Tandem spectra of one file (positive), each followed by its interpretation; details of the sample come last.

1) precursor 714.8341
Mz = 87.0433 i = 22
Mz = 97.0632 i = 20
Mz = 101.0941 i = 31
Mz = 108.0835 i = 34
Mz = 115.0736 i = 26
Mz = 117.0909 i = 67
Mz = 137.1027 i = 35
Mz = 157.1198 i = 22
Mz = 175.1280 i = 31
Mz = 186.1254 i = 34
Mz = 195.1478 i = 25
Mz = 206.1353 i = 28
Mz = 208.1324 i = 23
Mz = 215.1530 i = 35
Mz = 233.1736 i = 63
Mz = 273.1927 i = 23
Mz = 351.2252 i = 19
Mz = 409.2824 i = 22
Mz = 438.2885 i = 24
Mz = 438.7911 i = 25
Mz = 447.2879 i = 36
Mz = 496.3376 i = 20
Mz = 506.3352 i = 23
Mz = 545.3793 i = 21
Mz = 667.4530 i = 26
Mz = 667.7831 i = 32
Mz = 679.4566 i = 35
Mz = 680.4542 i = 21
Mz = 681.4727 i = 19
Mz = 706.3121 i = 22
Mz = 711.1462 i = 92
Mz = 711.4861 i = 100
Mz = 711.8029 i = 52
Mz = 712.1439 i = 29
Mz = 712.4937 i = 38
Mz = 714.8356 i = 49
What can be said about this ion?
Fragments with one fitting formula: 117.0909 C6H13O2+, 87.0433 C4H7O2+. It comes off at 579 s.

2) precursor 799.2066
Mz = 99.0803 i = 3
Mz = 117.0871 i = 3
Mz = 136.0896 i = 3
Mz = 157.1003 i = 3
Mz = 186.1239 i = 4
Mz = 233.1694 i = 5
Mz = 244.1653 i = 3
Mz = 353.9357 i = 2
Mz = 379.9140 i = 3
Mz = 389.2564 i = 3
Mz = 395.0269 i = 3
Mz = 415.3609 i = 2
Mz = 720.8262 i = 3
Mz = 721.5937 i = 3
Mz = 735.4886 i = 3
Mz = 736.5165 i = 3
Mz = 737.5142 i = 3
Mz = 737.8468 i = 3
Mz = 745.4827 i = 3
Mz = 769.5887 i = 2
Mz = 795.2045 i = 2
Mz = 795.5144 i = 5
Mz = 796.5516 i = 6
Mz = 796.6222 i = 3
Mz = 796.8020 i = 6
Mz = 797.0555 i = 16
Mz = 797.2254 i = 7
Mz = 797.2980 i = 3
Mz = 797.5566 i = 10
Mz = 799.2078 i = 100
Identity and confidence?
Fragments with one fitting formula: 157.1003 C12H13+, 99.0803 C6H11O+. It comes off at 594 s.

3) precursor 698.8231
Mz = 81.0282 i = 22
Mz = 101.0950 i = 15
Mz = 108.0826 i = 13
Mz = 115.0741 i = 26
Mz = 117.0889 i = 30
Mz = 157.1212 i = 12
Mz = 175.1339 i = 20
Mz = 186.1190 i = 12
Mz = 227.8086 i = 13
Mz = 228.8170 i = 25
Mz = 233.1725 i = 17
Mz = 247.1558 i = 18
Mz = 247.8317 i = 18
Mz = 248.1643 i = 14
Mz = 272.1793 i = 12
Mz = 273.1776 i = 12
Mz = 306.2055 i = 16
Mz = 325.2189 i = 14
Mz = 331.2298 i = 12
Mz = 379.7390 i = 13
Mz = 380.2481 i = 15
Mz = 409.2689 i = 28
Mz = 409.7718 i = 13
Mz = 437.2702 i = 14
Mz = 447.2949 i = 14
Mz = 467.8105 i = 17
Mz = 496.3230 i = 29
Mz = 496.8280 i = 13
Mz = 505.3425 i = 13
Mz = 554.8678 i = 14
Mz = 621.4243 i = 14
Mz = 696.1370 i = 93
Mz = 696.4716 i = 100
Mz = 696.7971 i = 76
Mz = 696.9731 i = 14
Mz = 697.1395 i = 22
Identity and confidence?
Fragments with one fitting formula: 157.1212 C9H17O2+. It comes off at 596 s.

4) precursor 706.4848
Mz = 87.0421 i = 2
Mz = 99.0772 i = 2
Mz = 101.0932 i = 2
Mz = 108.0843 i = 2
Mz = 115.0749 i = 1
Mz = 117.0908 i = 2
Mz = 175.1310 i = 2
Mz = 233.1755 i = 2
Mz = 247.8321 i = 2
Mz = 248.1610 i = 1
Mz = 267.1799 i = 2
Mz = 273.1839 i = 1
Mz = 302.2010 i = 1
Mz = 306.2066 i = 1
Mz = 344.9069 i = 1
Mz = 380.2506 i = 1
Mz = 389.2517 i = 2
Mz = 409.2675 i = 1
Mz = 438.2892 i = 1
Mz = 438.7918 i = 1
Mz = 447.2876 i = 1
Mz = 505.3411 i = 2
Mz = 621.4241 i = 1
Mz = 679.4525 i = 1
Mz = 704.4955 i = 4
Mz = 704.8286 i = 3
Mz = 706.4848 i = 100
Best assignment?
Fragments with one fitting formula: 117.0908 C6H13O2+, 115.0749 C6H11O2+. It comes off at 599 s.

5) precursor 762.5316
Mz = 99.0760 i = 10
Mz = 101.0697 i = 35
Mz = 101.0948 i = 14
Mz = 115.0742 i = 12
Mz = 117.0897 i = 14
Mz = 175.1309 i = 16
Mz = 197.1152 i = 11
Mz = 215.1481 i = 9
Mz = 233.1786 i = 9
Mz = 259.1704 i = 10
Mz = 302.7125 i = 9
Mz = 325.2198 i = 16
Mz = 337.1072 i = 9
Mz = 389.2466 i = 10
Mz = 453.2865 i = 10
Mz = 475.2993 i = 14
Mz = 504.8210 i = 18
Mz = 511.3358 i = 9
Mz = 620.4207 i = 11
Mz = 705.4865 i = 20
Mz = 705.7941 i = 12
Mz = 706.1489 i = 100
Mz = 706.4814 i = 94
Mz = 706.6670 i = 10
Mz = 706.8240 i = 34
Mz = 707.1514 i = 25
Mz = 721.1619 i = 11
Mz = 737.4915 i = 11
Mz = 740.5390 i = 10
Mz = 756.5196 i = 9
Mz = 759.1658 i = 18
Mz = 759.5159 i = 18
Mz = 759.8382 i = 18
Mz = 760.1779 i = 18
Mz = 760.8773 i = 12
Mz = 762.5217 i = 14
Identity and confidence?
Ion formula probably C40H77NO10P+. This scan alone may not settle the call. Much of the strong signal is not assigned to this ion. It comes off at 601 s.

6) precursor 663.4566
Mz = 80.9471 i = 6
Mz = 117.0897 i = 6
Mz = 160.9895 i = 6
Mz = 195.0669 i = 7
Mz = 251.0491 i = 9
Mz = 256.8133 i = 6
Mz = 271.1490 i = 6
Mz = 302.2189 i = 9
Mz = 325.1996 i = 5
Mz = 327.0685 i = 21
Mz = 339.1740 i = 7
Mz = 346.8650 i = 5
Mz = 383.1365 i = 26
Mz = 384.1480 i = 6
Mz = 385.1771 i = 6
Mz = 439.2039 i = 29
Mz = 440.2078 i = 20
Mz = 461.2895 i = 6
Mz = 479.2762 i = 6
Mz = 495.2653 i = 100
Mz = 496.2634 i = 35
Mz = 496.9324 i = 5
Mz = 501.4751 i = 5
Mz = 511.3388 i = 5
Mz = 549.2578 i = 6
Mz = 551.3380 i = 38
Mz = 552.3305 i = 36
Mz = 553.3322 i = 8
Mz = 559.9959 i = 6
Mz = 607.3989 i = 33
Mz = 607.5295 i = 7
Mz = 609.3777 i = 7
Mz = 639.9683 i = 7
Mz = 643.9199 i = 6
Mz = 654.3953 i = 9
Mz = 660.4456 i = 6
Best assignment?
Ion formula C42H64O4P+; adduct and structure open. This scan alone may not settle the call. It comes off at 602 s.

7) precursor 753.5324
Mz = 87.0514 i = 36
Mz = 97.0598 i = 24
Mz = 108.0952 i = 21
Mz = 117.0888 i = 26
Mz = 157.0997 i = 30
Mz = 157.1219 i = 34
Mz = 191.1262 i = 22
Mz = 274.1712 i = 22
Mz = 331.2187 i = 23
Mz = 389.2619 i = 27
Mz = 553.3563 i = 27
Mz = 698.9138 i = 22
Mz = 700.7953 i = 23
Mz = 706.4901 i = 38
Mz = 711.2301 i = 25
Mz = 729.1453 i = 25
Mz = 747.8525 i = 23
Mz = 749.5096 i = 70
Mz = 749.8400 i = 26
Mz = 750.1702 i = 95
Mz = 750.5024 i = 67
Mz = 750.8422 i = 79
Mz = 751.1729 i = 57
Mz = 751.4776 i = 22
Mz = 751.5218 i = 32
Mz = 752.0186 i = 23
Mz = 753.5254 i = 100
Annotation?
Fragments with one fitting formula: 157.1219 C9H17O2+, 157.0997 C12H13+. It comes off at 602 s.

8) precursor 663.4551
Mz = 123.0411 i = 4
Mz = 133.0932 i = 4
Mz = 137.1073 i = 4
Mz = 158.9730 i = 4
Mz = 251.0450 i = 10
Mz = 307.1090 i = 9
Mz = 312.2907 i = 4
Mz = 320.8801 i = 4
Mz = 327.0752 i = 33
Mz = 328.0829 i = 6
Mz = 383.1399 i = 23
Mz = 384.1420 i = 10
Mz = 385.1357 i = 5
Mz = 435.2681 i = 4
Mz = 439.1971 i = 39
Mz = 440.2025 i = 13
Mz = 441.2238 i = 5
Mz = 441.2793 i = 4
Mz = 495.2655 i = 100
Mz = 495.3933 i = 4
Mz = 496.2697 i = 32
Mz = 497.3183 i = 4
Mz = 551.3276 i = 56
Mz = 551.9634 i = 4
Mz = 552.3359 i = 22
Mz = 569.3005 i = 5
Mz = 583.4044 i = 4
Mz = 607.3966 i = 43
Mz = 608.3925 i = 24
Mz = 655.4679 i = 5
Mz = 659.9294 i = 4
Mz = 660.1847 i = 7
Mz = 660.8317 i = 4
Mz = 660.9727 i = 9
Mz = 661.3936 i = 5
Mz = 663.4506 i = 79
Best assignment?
[M+H]+ of C42H63O4P, probably Tris(2,4-di-tert-butylphenyl)phosphate, CC(C)(C)c1ccc(OP(=O)(Oc2ccc(C(C)(C)C)cc2C(C)(C)C)Oc2ccc(C(C)(C)C)cc2C(C)(C)C)c(C(C)(C)C)c1. It comes off at 603 s.

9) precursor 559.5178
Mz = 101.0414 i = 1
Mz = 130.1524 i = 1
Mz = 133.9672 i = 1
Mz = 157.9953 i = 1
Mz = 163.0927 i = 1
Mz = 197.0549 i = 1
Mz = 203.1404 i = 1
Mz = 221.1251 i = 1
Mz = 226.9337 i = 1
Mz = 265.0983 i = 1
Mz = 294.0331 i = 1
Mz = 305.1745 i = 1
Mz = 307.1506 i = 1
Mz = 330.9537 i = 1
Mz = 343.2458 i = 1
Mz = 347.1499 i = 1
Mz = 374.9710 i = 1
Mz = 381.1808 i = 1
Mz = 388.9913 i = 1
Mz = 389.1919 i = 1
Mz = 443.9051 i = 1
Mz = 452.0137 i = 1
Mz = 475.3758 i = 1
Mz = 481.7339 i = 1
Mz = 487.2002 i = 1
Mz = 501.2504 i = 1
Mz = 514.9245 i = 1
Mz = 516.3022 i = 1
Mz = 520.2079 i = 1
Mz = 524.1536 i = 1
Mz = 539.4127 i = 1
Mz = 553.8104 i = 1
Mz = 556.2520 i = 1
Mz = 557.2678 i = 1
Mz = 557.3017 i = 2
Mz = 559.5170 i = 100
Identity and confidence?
Ion formula probably C34H68N2NaO2+. Another ion of the same compound would help confirm this. It comes off at 621 s.

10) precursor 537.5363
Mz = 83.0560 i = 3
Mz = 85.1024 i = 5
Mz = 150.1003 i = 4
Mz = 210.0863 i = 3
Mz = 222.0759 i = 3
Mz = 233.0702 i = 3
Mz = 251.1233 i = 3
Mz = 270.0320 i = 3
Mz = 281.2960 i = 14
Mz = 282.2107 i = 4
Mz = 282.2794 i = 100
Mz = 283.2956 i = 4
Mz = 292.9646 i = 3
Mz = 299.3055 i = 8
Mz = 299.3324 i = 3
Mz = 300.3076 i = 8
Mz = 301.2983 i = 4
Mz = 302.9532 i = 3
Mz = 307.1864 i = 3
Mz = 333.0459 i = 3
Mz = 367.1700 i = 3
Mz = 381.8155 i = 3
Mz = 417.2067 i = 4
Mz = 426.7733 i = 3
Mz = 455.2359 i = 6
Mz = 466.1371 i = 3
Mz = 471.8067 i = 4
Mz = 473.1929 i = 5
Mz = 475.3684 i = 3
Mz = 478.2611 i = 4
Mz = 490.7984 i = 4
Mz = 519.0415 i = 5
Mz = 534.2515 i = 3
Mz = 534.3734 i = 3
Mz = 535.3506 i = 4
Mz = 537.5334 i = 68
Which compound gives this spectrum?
Ion formula C34H69N2O2+; adduct and structure open. This scan alone may not settle the call. It comes off at 621 s.
